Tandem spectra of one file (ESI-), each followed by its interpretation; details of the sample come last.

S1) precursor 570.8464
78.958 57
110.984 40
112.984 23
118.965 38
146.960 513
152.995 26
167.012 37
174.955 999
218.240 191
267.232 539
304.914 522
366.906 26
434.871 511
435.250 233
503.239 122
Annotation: Reads as inorganic or metal-containing ion. The spectrum may be mixed. RT 685 s. Energy setting: 40.

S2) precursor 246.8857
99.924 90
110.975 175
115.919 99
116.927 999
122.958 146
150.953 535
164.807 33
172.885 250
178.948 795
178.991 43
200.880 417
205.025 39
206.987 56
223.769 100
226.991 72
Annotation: Mass differences fit CH2O2 to 200.880. The spectrum may be mixed. RT 687 s. Energy setting: 40.

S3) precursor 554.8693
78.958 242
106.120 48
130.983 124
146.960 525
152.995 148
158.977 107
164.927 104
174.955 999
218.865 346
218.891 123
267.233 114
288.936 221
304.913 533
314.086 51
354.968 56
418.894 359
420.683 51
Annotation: Reads as inorganic or metal-containing ion. RT 687 s. Energy setting: 40.

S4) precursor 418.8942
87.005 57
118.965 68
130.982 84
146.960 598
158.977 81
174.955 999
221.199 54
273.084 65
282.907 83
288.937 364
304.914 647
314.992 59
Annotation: Reads as inorganic or metal-containing ion. RT 687 s. Energy setting: 40.

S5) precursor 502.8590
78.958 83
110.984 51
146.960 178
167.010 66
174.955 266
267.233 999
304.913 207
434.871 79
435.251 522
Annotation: Reads as inorganic or metal-containing ion. This scan alone may not settle the call. The spectrum may be mixed. RT 685 s. Energy setting: 40.

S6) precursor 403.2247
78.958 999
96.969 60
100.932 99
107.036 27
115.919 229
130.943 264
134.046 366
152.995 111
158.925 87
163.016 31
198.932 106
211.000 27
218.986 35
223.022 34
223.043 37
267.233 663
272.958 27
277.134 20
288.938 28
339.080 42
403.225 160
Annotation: Fragments: 267.233 C17H31O2-, 152.995 C3H6O5P-, 96.969 H2O4P-, 78.958 O3P-. Tentative composition C20H36O6P-. The spectrum may be mixed. RT 686 s. Energy setting: 40.
Ranked candidates for C20H37O6P [M-H]-: CCCCCCC1CC1CCCCCCCC(=O)OCC1COP(=O)(O)O1 16%; CCCCCCCC=CCCCCCCCC(=O)OCC1COP(=O)(O)O1 (in silico) 5%; something else 79%

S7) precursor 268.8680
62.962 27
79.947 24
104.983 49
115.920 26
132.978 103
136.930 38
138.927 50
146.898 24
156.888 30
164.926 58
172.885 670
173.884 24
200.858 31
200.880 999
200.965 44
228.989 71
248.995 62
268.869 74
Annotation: Reads as inorganic or metal-containing ion. The spectrum may be mixed. RT 688 s. Energy setting: 40.

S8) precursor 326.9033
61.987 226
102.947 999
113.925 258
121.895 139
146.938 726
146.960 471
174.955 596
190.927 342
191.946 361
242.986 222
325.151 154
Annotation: Reads as inorganic or metal-containing ion. RT 686 s. Energy setting: 40.

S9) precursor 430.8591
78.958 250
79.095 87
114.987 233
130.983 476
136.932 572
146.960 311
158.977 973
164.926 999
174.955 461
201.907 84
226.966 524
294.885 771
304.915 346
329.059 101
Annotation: Reads as inorganic or metal-containing ion. The spectrum may be mixed. RT 686 s. Energy setting: 40.

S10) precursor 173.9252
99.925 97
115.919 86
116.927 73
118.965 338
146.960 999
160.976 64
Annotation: Reads as inorganic or metal-containing ion. RT 686 s. Energy setting: 40.

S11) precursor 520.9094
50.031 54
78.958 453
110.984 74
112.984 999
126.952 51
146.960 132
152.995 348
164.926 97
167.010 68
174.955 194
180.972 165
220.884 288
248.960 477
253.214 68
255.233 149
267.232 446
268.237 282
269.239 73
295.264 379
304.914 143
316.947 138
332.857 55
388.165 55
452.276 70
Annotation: Reads as inorganic or metal-containing ion. RT 688 s. Energy setting: 40.

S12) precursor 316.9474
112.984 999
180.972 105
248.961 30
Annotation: Reads as salt cluster ion (C5HO6F6Na2-). RT 688 s. Energy setting: 40.

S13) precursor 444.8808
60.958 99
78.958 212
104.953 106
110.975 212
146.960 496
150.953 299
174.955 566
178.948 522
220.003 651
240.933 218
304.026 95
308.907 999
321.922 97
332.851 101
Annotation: Reads as inorganic or metal-containing ion. The spectrum may be mixed. RT 688 s. Energy setting: 40.

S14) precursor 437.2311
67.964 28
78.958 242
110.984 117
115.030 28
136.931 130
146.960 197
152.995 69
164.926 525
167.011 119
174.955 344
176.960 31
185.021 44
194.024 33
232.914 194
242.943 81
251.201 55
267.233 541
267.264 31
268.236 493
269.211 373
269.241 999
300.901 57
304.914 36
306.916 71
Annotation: Tentative composition C20H38O8P-. This ion alone may not settle the call. The spectrum may be mixed. RT 687 s. Energy setting: 40.

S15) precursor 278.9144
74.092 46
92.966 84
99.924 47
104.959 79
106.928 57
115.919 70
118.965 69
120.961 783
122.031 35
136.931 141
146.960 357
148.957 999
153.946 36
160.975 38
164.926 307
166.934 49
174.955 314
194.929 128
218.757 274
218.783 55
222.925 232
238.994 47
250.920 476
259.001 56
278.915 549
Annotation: Reads as inorganic or metal-containing ion. RT 686 s. Energy setting: 40.

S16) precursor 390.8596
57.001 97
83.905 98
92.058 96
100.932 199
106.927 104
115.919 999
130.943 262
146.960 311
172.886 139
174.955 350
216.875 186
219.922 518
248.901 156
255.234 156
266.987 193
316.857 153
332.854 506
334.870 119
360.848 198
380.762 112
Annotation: Reads as inorganic or metal-containing ion. The spectrum may be mixed. RT 686 s. Energy setting: 40.

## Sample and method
Organism: Edwardsiella tarda
Mass spectrometer: Agilent 6470A
Medium: M9 minimal medium
Treatment: control (no arginine)
Material: Bacterial cells
Time: 5 h
Strain: ATCC 15947
This injection: sample source: Wild-type
Title: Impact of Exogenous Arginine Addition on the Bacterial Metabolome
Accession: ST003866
